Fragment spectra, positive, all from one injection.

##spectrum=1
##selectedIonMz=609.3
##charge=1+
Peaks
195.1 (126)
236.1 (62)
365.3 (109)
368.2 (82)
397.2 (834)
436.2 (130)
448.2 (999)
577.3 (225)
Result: Tentative composition C33H41N2O9+. The call may need more than this one scan. RT = 3360 s Energy setting: 35.
Possible structures for C33H40N2O9 [M+H]+ (probability): Reserpine, COC(=O)C1C2CC3c4[nH]c5cc(OC)ccc5c4CCN3CC2CC(OC(=O)c2cc(OC)c(OC)c(OC)c2)C1OC, p=51% | Methoserpidine, COC(=O)C1C2CC3c4[nH]c5ccc(OC)cc5c4CCN3CC2CC(OC(=O)c2cc(OC)c(OC)c(OC)c2)C1OC, p=6% | other, p=43%

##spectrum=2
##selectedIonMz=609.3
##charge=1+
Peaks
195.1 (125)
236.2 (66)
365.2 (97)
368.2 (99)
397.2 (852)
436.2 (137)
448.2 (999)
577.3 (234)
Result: Tentative composition C33H41N2O9+. The call may need more than this one scan. RT = 3380 s Energy setting: 35.
Possible structures for C33H40N2O9 [M+H]+ (probability): Reserpine, COC(=O)C1C2CC3c4[nH]c5cc(OC)ccc5c4CCN3CC2CC(OC(=O)c2cc(OC)c(OC)c(OC)c2)C1OC, p=57% | Methoserpidine, COC(=O)C1C2CC3c4[nH]c5ccc(OC)cc5c4CCN3CC2CC(OC(=O)c2cc(OC)c(OC)c(OC)c2)C1OC, p=7% | other, p=36%

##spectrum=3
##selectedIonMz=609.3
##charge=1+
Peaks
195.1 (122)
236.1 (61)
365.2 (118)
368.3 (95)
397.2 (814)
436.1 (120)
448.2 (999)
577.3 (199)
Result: Tentatively Reserpine, COC(=O)C1C2CC3c4[nH]c5cc(OC)ccc5c4CCN3CC2CC(OC(=O)c2cc(OC)c(OC)c(OC)c2)C1OC (C33H40N2O9, [M+H]+). The call may need more than this one scan. RT = 3291 s Energy setting: 35.
Possible structures for C33H40N2O9 [M+H]+ (probability): Reserpine, COC(=O)C1C2CC3c4[nH]c5cc(OC)ccc5c4CCN3CC2CC(OC(=O)c2cc(OC)c(OC)c(OC)c2)C1OC, p=51% | Methoserpidine, COC(=O)C1C2CC3c4[nH]c5ccc(OC)cc5c4CCN3CC2CC(OC(=O)c2cc(OC)c(OC)c(OC)c2)C1OC, p=7% | other, p=42%

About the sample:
Organisms in the study include: Glycyrrhiza glabra, Glycyrrhiza pallidiflora, Glycyrrhiza uralensis
Acquired on: LTQ-FT (Thermo Fisher Scientific)
Run details: isolate: KDRI2022_SE34_GU0001; organism: Glycyrrhiza uralensis; tissue: leaf
Title: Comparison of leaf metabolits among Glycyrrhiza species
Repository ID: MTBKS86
